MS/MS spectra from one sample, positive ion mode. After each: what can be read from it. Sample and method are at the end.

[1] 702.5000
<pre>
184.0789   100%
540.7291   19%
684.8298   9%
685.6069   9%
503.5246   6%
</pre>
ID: Tentative composition C38H73NO8P+. Much of the strong signal is not assigned to this ion. Retention time: 2624 s.

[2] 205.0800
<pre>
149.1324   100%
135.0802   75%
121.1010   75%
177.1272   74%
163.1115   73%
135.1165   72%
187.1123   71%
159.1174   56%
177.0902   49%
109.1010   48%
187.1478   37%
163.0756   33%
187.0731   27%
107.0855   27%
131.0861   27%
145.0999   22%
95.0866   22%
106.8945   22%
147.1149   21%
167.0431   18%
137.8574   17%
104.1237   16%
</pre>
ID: By mass alone: 131.0861 C10H11+. No confident formula. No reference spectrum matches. Retention time: 2625 s.

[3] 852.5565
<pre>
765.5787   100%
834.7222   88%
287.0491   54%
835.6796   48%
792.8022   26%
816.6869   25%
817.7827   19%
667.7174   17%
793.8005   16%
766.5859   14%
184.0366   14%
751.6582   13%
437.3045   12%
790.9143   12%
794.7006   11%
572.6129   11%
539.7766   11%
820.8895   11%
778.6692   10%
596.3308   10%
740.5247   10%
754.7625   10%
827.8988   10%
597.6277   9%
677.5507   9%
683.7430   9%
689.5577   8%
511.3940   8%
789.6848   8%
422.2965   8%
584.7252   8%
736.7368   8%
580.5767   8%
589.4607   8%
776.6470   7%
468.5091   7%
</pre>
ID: Tentative composition C43H83NO13P+. This ion alone may not settle the call. Much of the strong signal is not assigned to this ion. Retention time: 2642 s.

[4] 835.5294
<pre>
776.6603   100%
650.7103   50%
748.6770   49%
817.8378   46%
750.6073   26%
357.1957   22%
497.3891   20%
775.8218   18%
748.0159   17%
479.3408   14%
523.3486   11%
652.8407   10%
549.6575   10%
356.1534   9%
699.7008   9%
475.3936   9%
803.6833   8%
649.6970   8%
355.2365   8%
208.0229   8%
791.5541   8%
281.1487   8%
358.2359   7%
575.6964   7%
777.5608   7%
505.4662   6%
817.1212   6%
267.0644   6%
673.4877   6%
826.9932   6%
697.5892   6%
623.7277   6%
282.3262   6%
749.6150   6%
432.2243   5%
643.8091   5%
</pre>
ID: Tentative composition C43H80O13P+. This ion alone may not settle the call. Much of the strong signal is not assigned to this ion. Retention time: 2661 s.

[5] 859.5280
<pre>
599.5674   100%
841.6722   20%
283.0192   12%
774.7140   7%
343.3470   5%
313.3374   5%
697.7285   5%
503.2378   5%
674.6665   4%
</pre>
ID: Tentative composition C43H81NaO13P+. Estimated probability 0.56. Retention time: 2692 s.

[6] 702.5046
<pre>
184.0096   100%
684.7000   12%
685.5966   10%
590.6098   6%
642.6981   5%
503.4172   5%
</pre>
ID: Ranked ion formulas (unconfirmed): C38H73NO8P+ (score 0.10, explains 40%). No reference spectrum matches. Retention time: 2717 s.

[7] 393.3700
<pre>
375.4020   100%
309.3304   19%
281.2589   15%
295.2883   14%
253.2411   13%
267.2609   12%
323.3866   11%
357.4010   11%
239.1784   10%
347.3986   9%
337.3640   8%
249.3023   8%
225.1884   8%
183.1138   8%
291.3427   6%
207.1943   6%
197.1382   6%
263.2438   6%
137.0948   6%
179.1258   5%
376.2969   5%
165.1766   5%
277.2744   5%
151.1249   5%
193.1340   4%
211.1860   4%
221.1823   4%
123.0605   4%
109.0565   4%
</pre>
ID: Tentative composition C26H49O2+. A better scan would help confirm this. Much of the strong signal is not assigned to this ion. Retention time: 2738 s.

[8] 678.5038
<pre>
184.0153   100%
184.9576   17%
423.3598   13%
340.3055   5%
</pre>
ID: Tentative composition C36H73NO8P+. A better scan would help confirm this. Estimated probability 0.86. Retention time: 2745 s.
Peak assignments: 184.0153: C7H7NO3P+; 423.3598: C23H52O4P+

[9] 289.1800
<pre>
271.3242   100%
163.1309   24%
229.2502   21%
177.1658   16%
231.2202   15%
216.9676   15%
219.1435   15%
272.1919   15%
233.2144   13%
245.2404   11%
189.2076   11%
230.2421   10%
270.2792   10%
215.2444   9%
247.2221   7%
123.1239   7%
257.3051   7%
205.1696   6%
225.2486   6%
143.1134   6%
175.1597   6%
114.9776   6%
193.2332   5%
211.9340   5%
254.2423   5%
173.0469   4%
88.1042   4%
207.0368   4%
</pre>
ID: Tentative composition C18H25O3+. A better scan would help confirm this. Much of the strong signal is not assigned to this ion. Retention time: 2759 s.

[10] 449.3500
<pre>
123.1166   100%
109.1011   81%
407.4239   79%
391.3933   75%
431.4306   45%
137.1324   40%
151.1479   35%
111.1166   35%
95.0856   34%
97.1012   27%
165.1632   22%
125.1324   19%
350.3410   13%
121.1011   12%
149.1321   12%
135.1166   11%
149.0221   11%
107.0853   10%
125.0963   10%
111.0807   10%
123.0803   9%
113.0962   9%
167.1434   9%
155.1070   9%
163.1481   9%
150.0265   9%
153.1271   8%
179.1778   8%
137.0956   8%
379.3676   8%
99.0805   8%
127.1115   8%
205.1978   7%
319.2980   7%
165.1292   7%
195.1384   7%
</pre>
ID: By mass alone: 163.1481 C12H19+, 151.1479 C11H19+, 137.1324 C10H17+, 135.1166 C10H15+, 125.1324 C9H17+, 123.1166 C9H15+, 121.1011 C9H13+, 111.1166 C8H15+, 109.1011 C8H13+, 107.0853 C8H11+, 97.1012 C7H13+, 95.0856 C7H11+. No confident formula. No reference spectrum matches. Retention time: 2821 s.

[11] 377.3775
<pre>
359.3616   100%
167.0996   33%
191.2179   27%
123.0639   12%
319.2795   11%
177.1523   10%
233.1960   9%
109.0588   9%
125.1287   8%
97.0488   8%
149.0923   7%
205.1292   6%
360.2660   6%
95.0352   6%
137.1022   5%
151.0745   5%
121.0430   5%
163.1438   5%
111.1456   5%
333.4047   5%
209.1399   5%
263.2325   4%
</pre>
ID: Tentative composition C26H49O+. A better scan would help confirm this. Retention time: 2825 s.

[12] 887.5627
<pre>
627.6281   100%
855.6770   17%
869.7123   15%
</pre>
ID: Tentative composition C47H84O13P+. A better scan would help confirm this. Much of the strong signal is not assigned to this ion. Retention time: 2886 s.

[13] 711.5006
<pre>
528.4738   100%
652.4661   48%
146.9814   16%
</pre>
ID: Ranked ion formulas (unconfirmed): C37H73N2NaO7P+ (score 0.13, explains 96%). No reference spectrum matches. Retention time: 2896 s.

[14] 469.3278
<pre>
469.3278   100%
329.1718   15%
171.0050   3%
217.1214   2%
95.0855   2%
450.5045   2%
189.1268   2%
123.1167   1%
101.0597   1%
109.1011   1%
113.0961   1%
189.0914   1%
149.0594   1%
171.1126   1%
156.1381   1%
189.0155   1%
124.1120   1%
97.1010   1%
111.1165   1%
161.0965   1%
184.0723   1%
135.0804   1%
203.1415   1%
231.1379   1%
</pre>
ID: Tentative composition C28H46NaO4+. Estimated probability 0.66. Retention time: 2905 s.
Peak assignments: 95.0855: C7H11+; 97.1010: C7H13+; 101.0597: C5H9O2+; 109.1011: C8H13+; 111.1165: C8H15+; 113.0961: C7H13O+; 123.1167: C9H15+; 135.0804: C9H11O+; 149.0594: C9H9O2+; 161.0965: C11H13O+; 189.0155: C8H6NaO4+; 189.0914: C12H13O2+; 189.1268: C13H17O+; 231.1379: C15H19O2+; 329.1718: C18H26NaO4+; 469.3278: C28H46NaO4+ precursor

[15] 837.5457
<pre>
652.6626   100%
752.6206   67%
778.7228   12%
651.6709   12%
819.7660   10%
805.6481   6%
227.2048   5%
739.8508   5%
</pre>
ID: Tentative composition C50H78O8P+. This ion alone may not settle the call. Much of the strong signal is not assigned to this ion. Retention time: 2924 s.

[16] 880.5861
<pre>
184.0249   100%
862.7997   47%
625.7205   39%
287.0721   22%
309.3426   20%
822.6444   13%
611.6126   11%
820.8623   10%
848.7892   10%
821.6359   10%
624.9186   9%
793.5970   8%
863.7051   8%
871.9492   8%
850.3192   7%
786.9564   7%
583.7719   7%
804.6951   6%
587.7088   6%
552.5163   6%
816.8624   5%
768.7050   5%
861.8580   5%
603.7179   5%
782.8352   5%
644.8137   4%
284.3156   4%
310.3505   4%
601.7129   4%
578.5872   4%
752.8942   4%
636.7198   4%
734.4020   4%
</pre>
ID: Tentative composition C45H87NO13P+. This ion alone may not settle the call. Retention time: 2971 s.

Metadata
Species: Homo sapiens
MS platform: LTQ Orbitrap Velos
Time: 24 h
Method: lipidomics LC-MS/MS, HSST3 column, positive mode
Material: primary lung fibroblasts
Treatment: mock infection (control)
Project: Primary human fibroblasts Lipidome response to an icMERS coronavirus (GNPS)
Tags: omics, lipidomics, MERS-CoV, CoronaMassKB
